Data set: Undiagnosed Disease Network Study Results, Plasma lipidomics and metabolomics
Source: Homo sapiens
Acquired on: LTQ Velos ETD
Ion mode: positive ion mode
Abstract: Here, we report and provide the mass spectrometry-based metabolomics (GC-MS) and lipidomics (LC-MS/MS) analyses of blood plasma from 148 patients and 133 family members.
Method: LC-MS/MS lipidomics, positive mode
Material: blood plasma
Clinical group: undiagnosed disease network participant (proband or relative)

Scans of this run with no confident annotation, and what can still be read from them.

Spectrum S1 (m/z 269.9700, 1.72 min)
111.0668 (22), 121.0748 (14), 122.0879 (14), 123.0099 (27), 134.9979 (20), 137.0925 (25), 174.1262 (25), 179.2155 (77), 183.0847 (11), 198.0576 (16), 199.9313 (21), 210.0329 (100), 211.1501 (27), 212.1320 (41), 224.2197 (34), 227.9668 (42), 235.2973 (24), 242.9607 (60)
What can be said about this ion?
Reads as inorganic or metal-containing ion. This scan alone may not settle the call.

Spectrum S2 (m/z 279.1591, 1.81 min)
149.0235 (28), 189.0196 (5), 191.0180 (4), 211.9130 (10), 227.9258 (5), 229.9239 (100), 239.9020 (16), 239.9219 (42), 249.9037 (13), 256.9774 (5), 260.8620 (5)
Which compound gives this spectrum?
Tentative composition C16H23O4+. Much of the strong signal is not assigned to this ion.

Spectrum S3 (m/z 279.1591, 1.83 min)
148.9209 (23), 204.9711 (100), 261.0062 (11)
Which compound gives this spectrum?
Tentative composition C16H23O4+. This scan alone may not settle the call. Much of the strong signal is not assigned to this ion.

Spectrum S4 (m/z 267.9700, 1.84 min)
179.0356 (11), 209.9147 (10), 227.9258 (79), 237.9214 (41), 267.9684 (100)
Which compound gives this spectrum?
Reads as inorganic or metal-containing ion.

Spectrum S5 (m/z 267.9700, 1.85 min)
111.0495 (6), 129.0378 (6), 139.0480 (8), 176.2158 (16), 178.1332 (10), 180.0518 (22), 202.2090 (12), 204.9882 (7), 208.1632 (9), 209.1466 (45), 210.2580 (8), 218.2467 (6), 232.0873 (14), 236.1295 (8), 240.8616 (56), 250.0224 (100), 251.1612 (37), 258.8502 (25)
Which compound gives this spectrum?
Reads as inorganic or metal-containing ion. This scan alone may not settle the call.

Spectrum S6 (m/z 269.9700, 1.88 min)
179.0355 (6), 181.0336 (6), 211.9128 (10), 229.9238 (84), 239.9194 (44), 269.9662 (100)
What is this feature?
Reads as inorganic or metal-containing ion.

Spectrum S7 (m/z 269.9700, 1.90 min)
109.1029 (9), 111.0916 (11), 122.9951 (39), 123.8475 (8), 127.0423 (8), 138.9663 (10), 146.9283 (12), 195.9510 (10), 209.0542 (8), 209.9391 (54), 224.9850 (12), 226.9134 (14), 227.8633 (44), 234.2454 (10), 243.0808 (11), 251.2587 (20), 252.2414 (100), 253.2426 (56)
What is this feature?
Reads as inorganic or metal-containing ion. This scan alone may not settle the call.

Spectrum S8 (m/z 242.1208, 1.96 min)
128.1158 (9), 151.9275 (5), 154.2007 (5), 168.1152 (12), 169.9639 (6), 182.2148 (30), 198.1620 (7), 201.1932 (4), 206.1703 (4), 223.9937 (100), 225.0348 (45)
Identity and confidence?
Tentative composition C12H20NO2S+. This scan alone may not settle the call. Much of the strong signal is not assigned to this ion.

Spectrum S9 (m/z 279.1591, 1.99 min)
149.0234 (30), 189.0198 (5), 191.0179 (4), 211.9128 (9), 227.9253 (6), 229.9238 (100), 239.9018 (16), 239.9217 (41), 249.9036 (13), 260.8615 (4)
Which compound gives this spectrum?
Tentative composition C16H23O4+. Much of the strong signal is not assigned to this ion.

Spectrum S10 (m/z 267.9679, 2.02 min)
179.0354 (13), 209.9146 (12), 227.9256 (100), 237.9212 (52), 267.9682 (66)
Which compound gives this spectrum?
Reads as inorganic or metal-containing ion.

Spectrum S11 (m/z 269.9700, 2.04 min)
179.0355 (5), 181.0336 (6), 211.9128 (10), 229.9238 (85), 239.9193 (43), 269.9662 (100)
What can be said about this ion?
Reads as inorganic or metal-containing ion.

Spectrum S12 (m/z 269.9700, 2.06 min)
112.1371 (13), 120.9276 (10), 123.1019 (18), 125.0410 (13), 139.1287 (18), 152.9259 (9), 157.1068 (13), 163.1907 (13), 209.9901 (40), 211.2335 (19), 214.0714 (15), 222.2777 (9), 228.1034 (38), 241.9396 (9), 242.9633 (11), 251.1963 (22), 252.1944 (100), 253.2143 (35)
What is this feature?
Reads as inorganic or metal-containing ion. This scan alone may not settle the call.

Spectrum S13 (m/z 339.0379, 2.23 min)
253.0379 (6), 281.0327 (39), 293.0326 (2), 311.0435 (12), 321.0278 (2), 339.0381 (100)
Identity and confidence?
Reads as metal adduct ion.

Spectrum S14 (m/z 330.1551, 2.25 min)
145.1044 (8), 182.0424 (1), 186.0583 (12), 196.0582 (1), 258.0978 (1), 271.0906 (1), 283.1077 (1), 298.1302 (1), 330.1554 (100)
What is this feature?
Tentative formulas, best first: C16H28NO2S2+ (82% of fragment height). The first would be C16H27NO2S2 as [M+H]+. Under C16H28NO2S2+: fragment formulas: 298.1302 C15H24NOS2+, 258.0978 C12H20NOS2+, 186.0583 C8H12NO2S+, 145.1044 C8H17S+. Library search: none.

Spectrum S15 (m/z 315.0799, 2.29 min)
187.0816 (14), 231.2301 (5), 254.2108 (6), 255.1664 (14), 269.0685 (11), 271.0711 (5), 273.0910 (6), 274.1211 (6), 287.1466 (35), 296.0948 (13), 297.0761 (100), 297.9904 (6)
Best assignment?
Ion formula C10H16N2NaO8+; adduct and structure open. This ion alone may not settle the call. Much of the strong signal is not assigned to this ion.

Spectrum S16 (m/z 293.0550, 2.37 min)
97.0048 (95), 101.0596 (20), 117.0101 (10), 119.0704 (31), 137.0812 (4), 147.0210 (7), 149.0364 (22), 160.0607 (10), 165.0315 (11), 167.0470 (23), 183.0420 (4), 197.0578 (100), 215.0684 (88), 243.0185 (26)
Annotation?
Reads as inorganic or metal-containing ion. This scan alone may not settle the call.

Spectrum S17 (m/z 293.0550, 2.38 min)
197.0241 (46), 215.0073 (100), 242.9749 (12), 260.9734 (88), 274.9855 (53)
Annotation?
Reads as inorganic or metal-containing ion. This scan alone may not settle the call.

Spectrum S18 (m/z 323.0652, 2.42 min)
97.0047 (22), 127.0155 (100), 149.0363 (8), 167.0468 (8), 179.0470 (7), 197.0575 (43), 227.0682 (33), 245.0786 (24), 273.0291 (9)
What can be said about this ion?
Tentative composition C8H21O9P2+.
Annotated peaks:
273.0291 = C7H15O7P2+
227.0682 = C7H16O6P+
197.0575 = C6H14O5P+
179.0470 = C6H12O4P+
167.0468 = C5H12O4P+
149.0363 = C5H10O3P+
127.0155 = C2H8O4P+
97.0047 = CH6O3P+

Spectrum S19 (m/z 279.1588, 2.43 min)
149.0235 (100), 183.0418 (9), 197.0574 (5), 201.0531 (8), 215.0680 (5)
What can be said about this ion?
C16H23O4+; most likely C16H22O4 as [M+H]+. No structure assigned. Likely class: Benzene and substituted derivatives.
Annotated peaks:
149.0235 = C8H5O3+
Possible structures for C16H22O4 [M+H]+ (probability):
23% Dibutyl phthalate, CCCCOC(=O)c1ccccc1C(=O)OCCCC
10% Diisobutyl phthalate, CC(C)COC(=O)c1ccccc1C(=O)OCC(C)C
8% Octyl hydrogen phthalate, CCCCCCCCOC(=O)c1ccccc1C(=O)O
3% 2-Methyl butyl propyl phthalate, CCCOC(=O)c1ccccc1C(=O)OCC(C)CC
56% something else

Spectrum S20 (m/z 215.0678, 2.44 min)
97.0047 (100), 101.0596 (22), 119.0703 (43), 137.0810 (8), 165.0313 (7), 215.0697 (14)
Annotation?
Tentative composition C6H16O6P+. Likely class: Organic phosphonic acids and derivatives.
Annotated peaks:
215.0697 = precursor
165.0313 = C5H10O4P+
119.0703 = C5H11O3+
101.0596 = C5H9O2+
97.0047 = CH6O3P+

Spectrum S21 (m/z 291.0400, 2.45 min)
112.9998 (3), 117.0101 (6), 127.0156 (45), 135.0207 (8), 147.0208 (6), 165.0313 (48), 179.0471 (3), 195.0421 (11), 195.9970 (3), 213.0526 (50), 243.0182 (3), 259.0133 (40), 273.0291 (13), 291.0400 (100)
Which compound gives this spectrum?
Reads as metal adduct ion.

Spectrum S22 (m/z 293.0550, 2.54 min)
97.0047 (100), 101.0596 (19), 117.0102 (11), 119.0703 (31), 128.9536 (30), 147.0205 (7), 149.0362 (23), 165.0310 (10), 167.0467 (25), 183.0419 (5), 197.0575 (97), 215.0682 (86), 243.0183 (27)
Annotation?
Reads as inorganic or metal-containing ion. This scan alone may not settle the call.

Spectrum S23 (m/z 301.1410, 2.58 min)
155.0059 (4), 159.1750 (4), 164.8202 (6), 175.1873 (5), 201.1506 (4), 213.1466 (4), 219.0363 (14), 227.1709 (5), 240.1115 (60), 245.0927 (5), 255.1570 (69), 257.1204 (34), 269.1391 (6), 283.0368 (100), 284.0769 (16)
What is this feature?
Tentative composition C16H22NaO4+. This ion alone may not settle the call. Much of the strong signal is not assigned to this ion.

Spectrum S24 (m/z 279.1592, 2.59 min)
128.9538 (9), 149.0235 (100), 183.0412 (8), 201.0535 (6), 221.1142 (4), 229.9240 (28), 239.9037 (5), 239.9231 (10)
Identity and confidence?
C16H23O4+; most likely C16H22O4 as [M+H]+. No structure assigned. This scan alone may not settle the call.
Annotated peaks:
149.0235 = C8H5O3+
Possible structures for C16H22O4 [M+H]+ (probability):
14% Diisobutyl phthalate, CC(C)COC(=O)c1ccccc1C(=O)OCC(C)C
5% Octyl hydrogen phthalate, CCCCCCCCOC(=O)c1ccccc1C(=O)O
5% Dibutyl phthalate, CCCCOC(=O)c1ccccc1C(=O)OCCCC
76% something else

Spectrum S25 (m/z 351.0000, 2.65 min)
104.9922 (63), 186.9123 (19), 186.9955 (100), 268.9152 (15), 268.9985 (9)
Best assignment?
Reads as salt cluster ion (C8H12O8Na5+).
